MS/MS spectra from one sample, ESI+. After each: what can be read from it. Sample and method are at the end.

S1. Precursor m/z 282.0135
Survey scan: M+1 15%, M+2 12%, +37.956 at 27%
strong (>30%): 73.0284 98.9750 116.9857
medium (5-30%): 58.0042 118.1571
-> Reads as inorganic or metal-containing ion. A better scan would help confirm this. Estimated probability 0.78. Elutes at 866 s. CE 35.

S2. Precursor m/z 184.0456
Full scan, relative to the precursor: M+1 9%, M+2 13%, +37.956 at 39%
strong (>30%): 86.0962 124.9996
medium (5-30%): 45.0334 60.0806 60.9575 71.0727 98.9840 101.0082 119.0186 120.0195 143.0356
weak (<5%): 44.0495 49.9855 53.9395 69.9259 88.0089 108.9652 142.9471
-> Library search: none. No confident formula. Elutes at 865 s. CE 35.

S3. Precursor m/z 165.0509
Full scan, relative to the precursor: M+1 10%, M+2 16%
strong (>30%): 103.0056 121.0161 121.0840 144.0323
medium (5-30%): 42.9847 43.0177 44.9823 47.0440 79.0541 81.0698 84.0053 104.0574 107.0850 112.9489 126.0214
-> Probably not a sample metabolite as such: magnesium adduct ion, MgC6H9N2O2+. A better scan would help confirm this. Estimated probability 0.74. Elutes at 865 s. CE 35.

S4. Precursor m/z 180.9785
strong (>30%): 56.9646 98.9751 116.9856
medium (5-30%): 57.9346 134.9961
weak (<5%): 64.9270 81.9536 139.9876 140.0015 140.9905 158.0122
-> Reads as inorganic or metal-containing ion. Estimated probability 0.80. The spectrum may be mixed. Elutes at 864 s. CE 35.

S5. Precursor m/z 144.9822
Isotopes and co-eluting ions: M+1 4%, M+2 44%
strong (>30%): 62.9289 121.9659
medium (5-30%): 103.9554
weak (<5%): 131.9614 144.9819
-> Reads as inorganic or metal-containing ion. Estimated probability 0.80. Elutes at 865 s. CE 35.

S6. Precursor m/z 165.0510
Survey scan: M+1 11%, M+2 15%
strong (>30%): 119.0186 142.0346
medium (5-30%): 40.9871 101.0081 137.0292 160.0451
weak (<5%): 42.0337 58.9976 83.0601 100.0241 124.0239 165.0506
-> Probably not a sample metabolite as such: magnesium adduct ion, MgC6H9N2O2+. Estimated probability 0.76. Elutes at 864 s. CE 35.

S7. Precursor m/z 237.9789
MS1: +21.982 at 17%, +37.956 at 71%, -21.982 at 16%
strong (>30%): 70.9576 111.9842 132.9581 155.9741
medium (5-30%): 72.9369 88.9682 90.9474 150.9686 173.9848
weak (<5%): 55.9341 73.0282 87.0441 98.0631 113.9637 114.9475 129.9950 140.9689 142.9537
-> Reads as inorganic or metal-containing ion. Estimated probability 0.80. Elutes at 865 s. CE 35.

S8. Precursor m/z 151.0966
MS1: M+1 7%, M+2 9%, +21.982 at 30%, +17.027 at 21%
strong (>30%): 45.0333 [C2H5O+]
medium (5-30%): 42.0337 89.0594 [C4H9O2+ (C2H6O2 lost)]
weak (<5%): 43.0178 87.0403
-> Tentatively Triethylene glycol, OCCOCCOCCO (C6H14O4, [M+H]+). Estimated probability 0.56. Elutes at 865 s. CE 35.
Structure candidates for C6H14O4 [M+H]+, most likely first: 0.56 Triethylene glycol, OCCOCCOCCO; 0.44 none of these

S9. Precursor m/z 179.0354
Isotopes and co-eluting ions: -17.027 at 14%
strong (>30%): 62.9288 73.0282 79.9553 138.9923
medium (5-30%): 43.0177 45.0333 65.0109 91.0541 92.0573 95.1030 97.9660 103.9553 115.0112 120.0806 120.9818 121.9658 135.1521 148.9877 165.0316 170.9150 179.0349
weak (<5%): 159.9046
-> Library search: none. No confident formula. Small ions: 91.0541 C7H7+, 73.0282 C3H5O2+, 45.0333 C2H5O+, 43.0177 C2H3O+. Elutes at 864 s. CE 35.

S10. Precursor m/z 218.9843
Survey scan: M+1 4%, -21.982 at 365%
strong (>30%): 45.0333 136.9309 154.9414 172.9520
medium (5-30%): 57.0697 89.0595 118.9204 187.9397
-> Reads as inorganic or metal-containing ion. Estimated probability 0.80. Elutes at 864 s. CE 35.

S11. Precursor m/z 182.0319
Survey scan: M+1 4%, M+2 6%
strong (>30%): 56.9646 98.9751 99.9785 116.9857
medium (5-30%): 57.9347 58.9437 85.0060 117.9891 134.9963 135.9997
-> Reads as inorganic or metal-containing ion. Estimated probability 0.80. Elutes at 864 s. CE 35.

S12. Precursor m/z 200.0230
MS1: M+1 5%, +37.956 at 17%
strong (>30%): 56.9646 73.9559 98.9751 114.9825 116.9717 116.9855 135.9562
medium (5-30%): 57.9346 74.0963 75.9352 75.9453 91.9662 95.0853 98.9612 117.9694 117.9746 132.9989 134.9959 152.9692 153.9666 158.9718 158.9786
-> Reads as inorganic or metal-containing ion. Estimated probability 0.80. Elutes at 866 s. CE 35.

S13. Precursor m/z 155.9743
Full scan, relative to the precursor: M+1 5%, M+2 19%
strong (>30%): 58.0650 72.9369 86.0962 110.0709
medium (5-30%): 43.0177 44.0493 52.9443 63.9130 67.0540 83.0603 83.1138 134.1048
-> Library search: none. No confident formula. Elutes at 866 s. CE 35.

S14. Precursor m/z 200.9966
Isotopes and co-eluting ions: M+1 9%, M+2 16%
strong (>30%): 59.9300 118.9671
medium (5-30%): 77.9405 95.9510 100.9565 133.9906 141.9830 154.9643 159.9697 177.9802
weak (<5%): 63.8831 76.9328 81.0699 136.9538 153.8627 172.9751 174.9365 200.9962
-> Reads as inorganic or metal-containing ion. Estimated probability 0.80. Elutes at 864 s. CE 35.

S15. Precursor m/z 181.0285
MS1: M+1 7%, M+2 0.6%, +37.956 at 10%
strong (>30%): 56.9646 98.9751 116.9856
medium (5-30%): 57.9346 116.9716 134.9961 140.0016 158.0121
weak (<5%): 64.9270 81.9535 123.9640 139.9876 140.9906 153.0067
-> Reads as inorganic or metal-containing ion. Estimated probability 0.80. Elutes at 866 s. CE 35.

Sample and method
Species: Homo sapiens
Acquired on: Thermo Orbitrap Fusion Lumos Tribrid
Health: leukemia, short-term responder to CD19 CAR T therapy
Treatment: untreated control
Method: HILIC positive mode
Material: CAR-T cells
This injection: outcome: Short term responders
Dataset: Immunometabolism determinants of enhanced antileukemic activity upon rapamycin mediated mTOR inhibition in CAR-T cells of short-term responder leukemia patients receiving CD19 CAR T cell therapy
